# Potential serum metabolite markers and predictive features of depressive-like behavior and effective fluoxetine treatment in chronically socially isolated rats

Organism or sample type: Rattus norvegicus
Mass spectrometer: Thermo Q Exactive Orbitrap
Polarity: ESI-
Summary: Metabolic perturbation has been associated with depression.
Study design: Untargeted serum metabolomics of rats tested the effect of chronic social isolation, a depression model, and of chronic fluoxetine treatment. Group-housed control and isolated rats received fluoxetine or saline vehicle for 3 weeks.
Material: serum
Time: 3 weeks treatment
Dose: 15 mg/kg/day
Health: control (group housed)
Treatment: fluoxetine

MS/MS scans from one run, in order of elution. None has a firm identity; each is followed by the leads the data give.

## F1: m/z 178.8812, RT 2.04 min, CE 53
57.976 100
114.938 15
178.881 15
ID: Reads as inorganic or metal-containing ion. A better scan would help confirm this.

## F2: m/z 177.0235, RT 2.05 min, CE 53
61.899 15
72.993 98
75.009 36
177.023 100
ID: Tentative composition C7H5N4S-. Much of the strong signal is not assigned to this ion.

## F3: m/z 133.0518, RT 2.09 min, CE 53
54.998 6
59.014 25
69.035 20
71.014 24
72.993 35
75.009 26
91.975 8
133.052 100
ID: Formula: undetermined. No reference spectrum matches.

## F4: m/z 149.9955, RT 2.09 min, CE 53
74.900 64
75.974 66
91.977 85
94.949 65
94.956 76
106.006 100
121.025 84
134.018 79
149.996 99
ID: Reads as inorganic or metal-containing ion.

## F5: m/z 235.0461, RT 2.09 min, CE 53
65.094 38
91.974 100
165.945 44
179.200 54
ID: Ion formula C8H11O8-; adduct and structure open. A better scan would help confirm this. Much of the strong signal is not assigned to this ion.

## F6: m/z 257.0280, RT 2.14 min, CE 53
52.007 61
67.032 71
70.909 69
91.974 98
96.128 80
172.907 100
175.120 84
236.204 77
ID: Tentative composition C8H10NaO8-. Another ion of the same compound would help confirm this. Much of the strong signal is not assigned to this ion.

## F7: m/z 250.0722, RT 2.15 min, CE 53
71.014 11 (C3H3O2-)
88.041 100 (C3H6NO2-)
115.005 10 (C4H3O4- (piece *C(CC(=O)O)C(=O)O))
132.032 63
155.842 6
178.826 6
223.827 6
250.072 21 (precursor)
ID: [M-H]- of C12H13NO5, probably Phenylacetylaspartic acid, O=C(O)CC(NC(=O)Cc1ccccc1)C(=O)O. Class: Carboxylic acids and derivatives.
Possible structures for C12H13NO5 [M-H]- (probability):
  Phenylacetylaspartic acid, O=C(O)CC(NC(=O)Cc1ccccc1)C(=O)O: 0.84
  other: 0.16

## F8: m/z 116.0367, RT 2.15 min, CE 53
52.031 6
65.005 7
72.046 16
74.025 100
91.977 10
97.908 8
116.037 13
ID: Formula: undetermined. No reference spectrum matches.
